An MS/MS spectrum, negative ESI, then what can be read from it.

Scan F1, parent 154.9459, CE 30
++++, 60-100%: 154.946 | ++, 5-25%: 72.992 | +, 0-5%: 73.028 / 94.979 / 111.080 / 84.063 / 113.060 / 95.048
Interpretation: Unknown. Elutes at 657 s.

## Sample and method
Organism or sample type: Homo sapiens
MS platform: Thermo Q Exactive Plus Orbitrap
Time: time point 8
Material: jejunum lumen supernatant
Method: CSH, negative mode
Sample metadata: factor: Time point 8
Dataset: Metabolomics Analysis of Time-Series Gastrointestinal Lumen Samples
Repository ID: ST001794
